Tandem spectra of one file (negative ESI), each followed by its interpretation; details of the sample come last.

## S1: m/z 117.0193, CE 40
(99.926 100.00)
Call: Ion formula probably C4H5O4-. A better scan would help confirm this. The spectrum may be mixed. Elutes at 432 s.

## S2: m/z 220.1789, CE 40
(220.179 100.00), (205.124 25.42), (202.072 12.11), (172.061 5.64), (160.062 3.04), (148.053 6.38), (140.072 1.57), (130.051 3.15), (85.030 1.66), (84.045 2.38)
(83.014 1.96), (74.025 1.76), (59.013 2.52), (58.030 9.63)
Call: No formula scored well. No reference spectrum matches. The spectrum may be mixed. Elutes at 440 s.

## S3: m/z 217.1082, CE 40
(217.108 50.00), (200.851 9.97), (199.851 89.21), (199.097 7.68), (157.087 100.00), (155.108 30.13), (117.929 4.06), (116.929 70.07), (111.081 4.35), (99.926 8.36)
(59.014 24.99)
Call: Precursor loses C2H4O2 to 157.087. Ion formula C10H17O5-; adduct and structure open. The spectrum may be mixed. Elutes at 437 s.

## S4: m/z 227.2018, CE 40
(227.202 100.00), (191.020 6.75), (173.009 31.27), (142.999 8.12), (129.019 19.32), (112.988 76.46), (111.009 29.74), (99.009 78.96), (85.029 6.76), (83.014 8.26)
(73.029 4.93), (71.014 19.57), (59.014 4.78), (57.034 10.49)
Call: Fragment formulas: 85.029 C4H5O2-, 71.014 C3H3O2-, 57.034 C3H5O-. Likely formula C14H28O2 ([M-H]-, ion C14H27O2-). Some main peaks are unassigned, so the spectrum may be mixed. The spectrum may be mixed. Elutes at 433 s.

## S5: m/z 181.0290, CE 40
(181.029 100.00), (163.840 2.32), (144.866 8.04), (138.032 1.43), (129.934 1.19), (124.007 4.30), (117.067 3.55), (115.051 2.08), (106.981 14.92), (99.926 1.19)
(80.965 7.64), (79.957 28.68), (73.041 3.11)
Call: Fragment formulas: 124.007 C2H6NO3S-, 117.067 C4H9N2O2-, 106.981 C2H3O3S-, 80.965 HO3S-. [M-H]- of C4H10N2O4S, probably 2-[(2-aminoacetyl)amino]ethanesulfonic acid, NCC(=O)NCCS(=O)(=O)O. (p = 0.73) The spectrum may be mixed. Elutes at 435 s.
Structure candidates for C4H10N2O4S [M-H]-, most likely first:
- 2-[(2-aminoacetyl)amino]ethanesulfonic acid, NCC(=O)NCCS(=O)(=O)O, p=73%
- other, p=27%

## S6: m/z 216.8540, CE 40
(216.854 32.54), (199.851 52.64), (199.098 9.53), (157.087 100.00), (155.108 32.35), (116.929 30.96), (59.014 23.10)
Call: Reads as inorganic or metal-containing ion. A better scan would help confirm this. (p = 0.78) The spectrum may be mixed. Elutes at 432 s.

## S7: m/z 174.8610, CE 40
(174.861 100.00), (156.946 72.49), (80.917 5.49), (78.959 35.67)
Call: Reads as inorganic or metal-containing ion. (p = 0.80) The spectrum may be mixed. Elutes at 440 s.

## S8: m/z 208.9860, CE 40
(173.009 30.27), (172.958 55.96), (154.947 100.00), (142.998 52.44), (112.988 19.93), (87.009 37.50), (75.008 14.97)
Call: Precursor loses HCl to 173.009. Ion formula C6H6ClO6-; adduct and structure open. This ion alone may not settle the call. Some main peaks are unassigned, so the spectrum may be mixed. The spectrum may be mixed. Elutes at 442 s.

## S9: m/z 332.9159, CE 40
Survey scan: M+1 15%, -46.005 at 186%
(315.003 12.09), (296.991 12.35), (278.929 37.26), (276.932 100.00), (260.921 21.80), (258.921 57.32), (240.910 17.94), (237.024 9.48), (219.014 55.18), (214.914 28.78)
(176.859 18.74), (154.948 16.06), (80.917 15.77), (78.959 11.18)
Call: Reads as inorganic or metal-containing ion. (p = 0.80). Elutes at 438 s.

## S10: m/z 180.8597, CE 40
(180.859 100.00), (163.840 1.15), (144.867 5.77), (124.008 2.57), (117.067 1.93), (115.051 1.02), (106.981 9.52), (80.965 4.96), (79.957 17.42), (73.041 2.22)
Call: Reads as inorganic or metal-containing ion. (p = 0.80) The spectrum may be mixed. Elutes at 440 s.

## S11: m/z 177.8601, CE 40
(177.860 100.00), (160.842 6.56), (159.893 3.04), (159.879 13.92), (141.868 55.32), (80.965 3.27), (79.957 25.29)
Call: Reads as inorganic or metal-containing ion. (p = 0.65) The spectrum may be mixed. Elutes at 435 s.

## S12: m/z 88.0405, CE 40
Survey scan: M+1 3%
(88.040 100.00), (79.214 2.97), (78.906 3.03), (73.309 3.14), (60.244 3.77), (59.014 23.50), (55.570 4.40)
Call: Likely formula C3H7NO2 ([M-H]-, ion C3H6NO2-). A better scan would help confirm this. (p = 0.85). Elutes at 435 s.

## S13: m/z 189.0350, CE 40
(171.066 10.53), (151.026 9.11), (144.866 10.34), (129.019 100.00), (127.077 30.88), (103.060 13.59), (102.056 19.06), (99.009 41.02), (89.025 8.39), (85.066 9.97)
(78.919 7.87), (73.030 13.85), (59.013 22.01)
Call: No formula scored well. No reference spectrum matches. Elutes at 434 s.

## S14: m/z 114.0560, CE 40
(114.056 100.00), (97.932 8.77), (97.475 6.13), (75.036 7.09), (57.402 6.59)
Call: Ion formula probably C5H8NO2-. May be an in-source fragment. Elutes at 437 s.

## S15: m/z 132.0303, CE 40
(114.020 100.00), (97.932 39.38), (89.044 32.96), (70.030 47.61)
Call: Precursor loses H2O to 114.020. Likely formula C4H7NO4 ([M-H]-, ion C4H6NO4-). (p = 0.79). Elutes at 439 s.
Structure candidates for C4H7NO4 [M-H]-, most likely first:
- 4-(hydroxyamino)-4-oxobutanoic acid, O=C(O)CCC(=O)NO, p=7%
- CC(=NO)C(O)C(=O)O (in silico), p=7%
- Aspartic acid, NC(CC(=O)O)C(=O)O, p=4%
- other, p=82%

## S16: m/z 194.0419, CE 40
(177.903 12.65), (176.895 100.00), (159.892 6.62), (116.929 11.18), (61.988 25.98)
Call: Reads as inorganic or metal-containing ion. (p = 0.80). Elutes at 438 s.

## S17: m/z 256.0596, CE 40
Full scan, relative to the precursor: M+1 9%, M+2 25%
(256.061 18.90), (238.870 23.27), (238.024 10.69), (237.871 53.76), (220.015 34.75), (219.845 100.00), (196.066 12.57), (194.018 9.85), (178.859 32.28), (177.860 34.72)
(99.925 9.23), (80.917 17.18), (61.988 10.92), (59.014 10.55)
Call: No formula scored well. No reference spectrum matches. Elutes at 438 s.

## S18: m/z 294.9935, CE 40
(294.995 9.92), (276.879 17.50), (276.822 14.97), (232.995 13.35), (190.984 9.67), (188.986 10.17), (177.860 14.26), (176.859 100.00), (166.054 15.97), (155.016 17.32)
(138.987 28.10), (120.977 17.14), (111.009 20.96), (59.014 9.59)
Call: Reads as inorganic or metal-containing ion. (p = 0.80). Elutes at 434 s.

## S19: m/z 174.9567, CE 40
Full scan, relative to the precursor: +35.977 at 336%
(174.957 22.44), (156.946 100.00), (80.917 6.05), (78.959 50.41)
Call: Precursor loses H2O to 156.946. Peaks explained: 156.946 CH3O5P2-, 78.959 O3P-. [M-H]- of CH6O6P2, probably Medronic acid, O=P(O)(O)CP(=O)(O)O. Likely class: Organic phosphonic acids and derivatives. (p = 0.79). Elutes at 438 s.
Structure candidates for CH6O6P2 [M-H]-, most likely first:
- Medronic acid, O=P(O)(O)CP(=O)(O)O, p=79%
- [hydroxy(hydroxymethyl)phosphoryl]phosphonic acid, O=P(O)(O)P(=O)(O)CO, p=5%
- other, p=16%

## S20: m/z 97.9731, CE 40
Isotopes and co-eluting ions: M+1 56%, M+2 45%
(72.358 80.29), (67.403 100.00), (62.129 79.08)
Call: Ion formula probably CH2ClO3-. The selected precursor is its M+1 isotope peak. Elutes at 433 s.

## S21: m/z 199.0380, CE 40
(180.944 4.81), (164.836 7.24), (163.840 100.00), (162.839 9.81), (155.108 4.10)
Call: Reads as inorganic or metal-containing ion. (p = 0.80) The spectrum may be mixed. Elutes at 434 s.

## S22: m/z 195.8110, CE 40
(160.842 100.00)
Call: Reads as inorganic or metal-containing ion. A better scan would help confirm this. (p = 0.78) The spectrum may be mixed. Elutes at 437 s.

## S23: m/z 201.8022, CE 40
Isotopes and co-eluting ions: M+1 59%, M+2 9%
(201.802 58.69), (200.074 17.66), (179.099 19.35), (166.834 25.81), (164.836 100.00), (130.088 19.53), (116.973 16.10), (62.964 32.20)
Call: Reads as inorganic or metal-containing ion. (p = 0.65). Elutes at 441 s.

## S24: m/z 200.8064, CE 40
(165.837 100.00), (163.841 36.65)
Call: Reads as inorganic or metal-containing ion. A better scan would help confirm this. (p = 0.78). Elutes at 442 s.

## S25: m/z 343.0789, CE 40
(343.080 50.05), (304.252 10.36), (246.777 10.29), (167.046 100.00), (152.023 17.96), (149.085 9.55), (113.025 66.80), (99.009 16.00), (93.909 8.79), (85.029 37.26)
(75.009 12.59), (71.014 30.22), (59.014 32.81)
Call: Precursor loses C6H8O6 to 167.046. Tentative formulas, best first: C13H15N2O9- 0.69. The first would be C13H16N2O9 as [M-H]-. If C13H15N2O9-: assigned ions: 167.046 C7H7N2O3-, 113.025 C5H5O3-. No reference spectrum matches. Elutes at 435 s.

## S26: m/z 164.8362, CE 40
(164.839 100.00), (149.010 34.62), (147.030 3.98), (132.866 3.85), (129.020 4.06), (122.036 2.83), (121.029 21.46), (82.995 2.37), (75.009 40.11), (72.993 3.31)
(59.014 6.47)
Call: No formula scored well. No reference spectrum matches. Elutes at 441 s.

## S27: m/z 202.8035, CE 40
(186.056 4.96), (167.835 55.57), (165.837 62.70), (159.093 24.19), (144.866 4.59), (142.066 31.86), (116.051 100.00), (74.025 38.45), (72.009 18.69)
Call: No formula scored well. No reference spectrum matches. The spectrum may be mixed. Elutes at 436 s.

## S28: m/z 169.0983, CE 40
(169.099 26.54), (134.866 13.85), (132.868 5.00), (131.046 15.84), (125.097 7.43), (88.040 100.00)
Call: Ion formula probably C8H13N2O2-. This spectrum alone may not be enough to confirm it. (p = 0.83) The spectrum may be mixed. Elutes at 440 s.

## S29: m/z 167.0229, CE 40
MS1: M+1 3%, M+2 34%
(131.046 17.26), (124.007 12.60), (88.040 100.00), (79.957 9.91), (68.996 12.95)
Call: Precursor loses HCl to 131.046. Fragments: 131.046 C4H7N2O3-, 88.040 C3H6NO2-. Likely formula C4H8N2O3 ([M+Cl]-, ion C4H8ClN2O3-). (p = 0.85). Elutes at 437 s.
Structure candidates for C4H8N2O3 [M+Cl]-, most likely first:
- 2-(carbamoylamino)propanoic acid, CC(NC(N)=O)C(=O)O, p=10%
- other, p=90%

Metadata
Acquired on: Thermo Q Exactive HF-X Orbitrap
Study design: Mice were infected intraperitoneally with Escherichia coli and serum was collected 48 hours later to study changes in microbial metabolites. Infected mice are compared with uninfected controls by non-targeted metabolomics.
Preparation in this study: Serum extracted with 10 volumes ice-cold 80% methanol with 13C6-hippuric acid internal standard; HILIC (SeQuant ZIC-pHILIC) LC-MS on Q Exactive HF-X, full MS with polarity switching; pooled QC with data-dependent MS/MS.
This injection: run type: pooled QC; method: negative ion data-dependent MS/MS; material: Blood (serum); chromatography: HILIC; SeQuant ZIC- pHILIC (150 x 2.1mm,5um)
Dataset: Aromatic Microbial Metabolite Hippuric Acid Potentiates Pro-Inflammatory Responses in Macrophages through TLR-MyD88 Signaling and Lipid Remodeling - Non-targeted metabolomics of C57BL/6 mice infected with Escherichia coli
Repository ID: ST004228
